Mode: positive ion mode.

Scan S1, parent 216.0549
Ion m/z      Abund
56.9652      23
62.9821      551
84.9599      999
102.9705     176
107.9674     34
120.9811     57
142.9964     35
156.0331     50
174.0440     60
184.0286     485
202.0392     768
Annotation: Probably not a sample metabolite as such: calcium adduct ion, CaC7H14NO4+. It comes off at 2.9 min.

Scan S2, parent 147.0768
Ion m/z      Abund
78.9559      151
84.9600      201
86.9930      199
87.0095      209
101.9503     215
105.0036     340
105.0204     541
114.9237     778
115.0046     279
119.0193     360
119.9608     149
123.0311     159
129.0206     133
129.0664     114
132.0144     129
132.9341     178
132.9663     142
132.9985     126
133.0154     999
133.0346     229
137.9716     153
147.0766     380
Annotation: Ion formula probably C5H11N2O3+. This spectrum alone may not be enough to confirm it. Much of the strong signal is not assigned to this ion. It comes off at 2.9 min.

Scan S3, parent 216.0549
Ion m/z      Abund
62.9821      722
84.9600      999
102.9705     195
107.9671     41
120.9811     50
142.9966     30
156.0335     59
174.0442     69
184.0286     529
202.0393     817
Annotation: Probably not a sample metabolite as such: calcium adduct ion, CaC7H14NO4+. It comes off at 2.8 min.

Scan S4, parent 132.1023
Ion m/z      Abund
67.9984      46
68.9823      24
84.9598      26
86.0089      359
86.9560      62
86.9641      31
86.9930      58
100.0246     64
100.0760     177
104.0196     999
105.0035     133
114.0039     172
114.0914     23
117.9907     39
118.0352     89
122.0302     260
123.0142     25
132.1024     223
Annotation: Ion C6H14NO2+, likely [M+H]+ of C6H13NO2; structure open. Much of the strong signal is not assigned to this ion. It comes off at 2.9 min.

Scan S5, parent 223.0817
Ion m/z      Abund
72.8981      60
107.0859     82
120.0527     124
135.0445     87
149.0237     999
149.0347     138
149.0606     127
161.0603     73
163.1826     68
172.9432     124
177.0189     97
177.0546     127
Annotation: By mass alone: 149.0347 C7H5N2O2+. Formula: undetermined. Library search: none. It comes off at 2.2 min.

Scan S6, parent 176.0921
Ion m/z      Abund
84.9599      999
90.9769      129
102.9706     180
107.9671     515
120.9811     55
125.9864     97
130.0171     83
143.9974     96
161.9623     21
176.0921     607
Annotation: Ion formula probably C7H14NO4+. This spectrum alone may not be enough to confirm it. Much of the strong signal is not assigned to this ion. It comes off at 2.8 min.

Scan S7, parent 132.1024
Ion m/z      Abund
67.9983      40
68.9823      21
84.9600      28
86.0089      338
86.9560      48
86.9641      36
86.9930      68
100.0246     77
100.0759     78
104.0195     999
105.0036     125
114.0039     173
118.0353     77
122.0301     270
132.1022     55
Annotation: Composition C6H14NO2+; not identified further. Much of the strong signal is not assigned to this ion. It comes off at 2.8 min.

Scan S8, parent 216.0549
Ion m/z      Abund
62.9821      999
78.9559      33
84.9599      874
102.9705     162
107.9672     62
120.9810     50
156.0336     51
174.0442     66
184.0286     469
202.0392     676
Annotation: Probably not a sample metabolite as such: calcium adduct ion, CaC7H14NO4+. It comes off at 2.8 min.

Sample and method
Instrument: Q Exactive
Preparation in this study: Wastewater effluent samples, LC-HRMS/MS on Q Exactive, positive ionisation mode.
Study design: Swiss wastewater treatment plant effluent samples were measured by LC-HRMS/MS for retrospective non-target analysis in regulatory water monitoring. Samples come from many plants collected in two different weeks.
Material: wastewater effluent
Method: positive mode LC-MS/MS Q Exactive
Dataset: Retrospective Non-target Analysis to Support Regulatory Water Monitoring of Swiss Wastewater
